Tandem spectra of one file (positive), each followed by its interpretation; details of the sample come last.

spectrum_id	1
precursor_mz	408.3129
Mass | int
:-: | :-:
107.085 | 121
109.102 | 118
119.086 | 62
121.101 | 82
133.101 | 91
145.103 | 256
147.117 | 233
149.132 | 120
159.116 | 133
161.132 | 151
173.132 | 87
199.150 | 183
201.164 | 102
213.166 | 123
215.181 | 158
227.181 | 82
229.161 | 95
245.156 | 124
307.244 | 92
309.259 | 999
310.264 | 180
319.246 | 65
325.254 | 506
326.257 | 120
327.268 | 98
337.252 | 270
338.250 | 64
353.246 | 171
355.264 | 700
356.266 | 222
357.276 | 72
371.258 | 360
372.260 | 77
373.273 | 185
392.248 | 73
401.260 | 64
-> Fragments: 355.264 C24H35O2+, 325.254 C23H33O+, 309.259 C23H33+. Likely 12-Ketolithocholic acid, CC(CCC(=O)O)C1CCC2C3CCC4CC(O)CCC4(C)C3CC(=O)C12C or a close isomer (C24H38O4, [M+NH4]+). Class: Steroids and steroid derivatives. It comes off at 6.0 min.
Candidates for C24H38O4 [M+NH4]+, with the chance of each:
- 12-Ketolithocholic acid, CC(CCC(=O)O)C1CCC2C3CCC4CC(O)CCC4(C)C3CC(=O)C12C, p=0.39
- 7alpha-hydroxy-3-oxo-5beta-cholan-24-oate, CC(CCC(=O)O)C1CCC2C3C(O)CC4CC(=O)CCC4(C)C3CCC12C, p=0.08
- 7beta-Hydroxy-12-oxo-5beta-cholan-24-oic Acid, CC(CCC(=O)O)C1CCC2C3C(O)CC4CCCCC4(C)C3CC(=O)C12C, p=0.05
- CC(CCC(=O)O)C1CCC2C3CC(=O)C4CC(O)CCC4(C)C3CCC12C, p=0.03
- other, p=0.45

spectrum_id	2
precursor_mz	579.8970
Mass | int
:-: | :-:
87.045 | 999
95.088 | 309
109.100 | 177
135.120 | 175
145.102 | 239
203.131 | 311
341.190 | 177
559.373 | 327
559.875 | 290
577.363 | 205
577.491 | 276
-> Small ions: 145.102 C11H13+, 87.045 C4H7O2+. It comes off at 9.0 min.

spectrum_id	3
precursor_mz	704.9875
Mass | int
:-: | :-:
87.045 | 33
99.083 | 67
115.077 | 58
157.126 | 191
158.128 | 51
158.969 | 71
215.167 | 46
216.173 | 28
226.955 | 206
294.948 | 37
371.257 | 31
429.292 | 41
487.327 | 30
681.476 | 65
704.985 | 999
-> Tentative formulas, best first: C18H21BrF3N2O19+, score 1.00. The first would be C18H20BrF3N2O19 as [M+H]+. Small ions: 115.077 C6H11O2+, 87.045 C4H7O2+. It comes off at 10.2 min.

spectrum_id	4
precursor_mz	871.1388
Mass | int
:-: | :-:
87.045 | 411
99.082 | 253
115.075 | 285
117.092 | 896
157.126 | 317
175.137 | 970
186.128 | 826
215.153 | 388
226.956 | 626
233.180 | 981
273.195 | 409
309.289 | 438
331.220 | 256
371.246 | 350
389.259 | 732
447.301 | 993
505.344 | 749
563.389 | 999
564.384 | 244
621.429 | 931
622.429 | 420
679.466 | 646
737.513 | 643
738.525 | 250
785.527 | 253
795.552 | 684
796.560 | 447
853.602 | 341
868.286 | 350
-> Small ions: 117.092 C6H13O2+, 99.082 C6H11O+, 87.045 C4H7O2+. It comes off at 10.5 min.

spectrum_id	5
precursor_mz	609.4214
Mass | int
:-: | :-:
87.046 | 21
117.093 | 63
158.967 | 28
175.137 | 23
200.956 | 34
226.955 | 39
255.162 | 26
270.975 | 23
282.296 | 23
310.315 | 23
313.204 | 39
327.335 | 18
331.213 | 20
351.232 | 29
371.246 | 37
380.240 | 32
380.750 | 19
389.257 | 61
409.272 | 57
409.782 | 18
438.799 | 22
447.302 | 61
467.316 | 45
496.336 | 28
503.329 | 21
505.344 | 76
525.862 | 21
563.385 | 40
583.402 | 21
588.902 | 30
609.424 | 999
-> Small ions: 117.093 C6H13O2+, 87.046 C4H7O2+. It comes off at 10.8 min.

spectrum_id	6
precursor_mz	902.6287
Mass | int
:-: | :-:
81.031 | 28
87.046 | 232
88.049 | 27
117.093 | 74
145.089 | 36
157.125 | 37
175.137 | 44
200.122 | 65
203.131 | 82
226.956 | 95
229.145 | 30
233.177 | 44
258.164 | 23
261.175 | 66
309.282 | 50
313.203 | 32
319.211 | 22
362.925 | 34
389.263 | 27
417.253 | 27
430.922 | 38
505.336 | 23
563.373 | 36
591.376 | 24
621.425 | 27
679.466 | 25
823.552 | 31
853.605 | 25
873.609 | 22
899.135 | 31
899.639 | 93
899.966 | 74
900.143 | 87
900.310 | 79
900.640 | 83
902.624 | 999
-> Small ions: 117.093 C6H13O2+, 87.046 C4H7O2+. It comes off at 10.8 min.

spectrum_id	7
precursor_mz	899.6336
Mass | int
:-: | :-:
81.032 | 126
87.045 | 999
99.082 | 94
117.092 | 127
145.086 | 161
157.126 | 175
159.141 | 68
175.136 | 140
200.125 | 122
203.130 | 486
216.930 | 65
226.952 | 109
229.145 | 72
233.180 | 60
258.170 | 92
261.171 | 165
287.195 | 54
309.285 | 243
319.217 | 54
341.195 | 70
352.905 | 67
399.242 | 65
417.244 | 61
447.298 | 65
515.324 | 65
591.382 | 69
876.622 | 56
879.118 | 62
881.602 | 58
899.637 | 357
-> Small ions: 117.092 C6H13O2+, 87.045 C4H7O2+. It comes off at 10.8 min.

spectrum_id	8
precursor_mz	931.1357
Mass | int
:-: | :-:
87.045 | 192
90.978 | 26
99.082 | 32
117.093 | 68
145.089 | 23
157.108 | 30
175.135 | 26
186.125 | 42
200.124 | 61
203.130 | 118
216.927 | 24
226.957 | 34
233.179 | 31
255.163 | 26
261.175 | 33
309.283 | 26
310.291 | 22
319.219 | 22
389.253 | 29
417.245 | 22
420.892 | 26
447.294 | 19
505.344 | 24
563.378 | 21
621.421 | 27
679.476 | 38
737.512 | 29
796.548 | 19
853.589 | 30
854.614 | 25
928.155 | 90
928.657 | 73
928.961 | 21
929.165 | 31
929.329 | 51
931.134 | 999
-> Small ions: 117.093 C6H13O2+, 99.082 C6H11O+, 87.045 C4H7O2+. It comes off at 11.0 min.

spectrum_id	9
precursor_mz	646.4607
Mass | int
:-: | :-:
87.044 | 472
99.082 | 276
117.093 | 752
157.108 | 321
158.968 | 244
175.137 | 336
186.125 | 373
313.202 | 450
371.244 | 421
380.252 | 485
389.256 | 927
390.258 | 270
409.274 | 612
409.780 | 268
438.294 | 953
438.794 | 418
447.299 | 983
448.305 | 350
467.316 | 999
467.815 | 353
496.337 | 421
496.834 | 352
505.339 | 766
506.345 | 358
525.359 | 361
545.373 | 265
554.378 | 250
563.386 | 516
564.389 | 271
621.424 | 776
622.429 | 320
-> Small ions: 117.093 C6H13O2+, 99.082 C6H11O+, 87.044 C4H7O2+. It comes off at 11.2 min.

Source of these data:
Organism: Mus musculus
Mass spectrometer: maXis
Preparation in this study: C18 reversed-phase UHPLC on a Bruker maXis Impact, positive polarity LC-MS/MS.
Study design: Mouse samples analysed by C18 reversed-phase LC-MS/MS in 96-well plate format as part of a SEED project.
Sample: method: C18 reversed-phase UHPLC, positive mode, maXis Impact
Data set: SEED - select analysis files
Tags: SEED
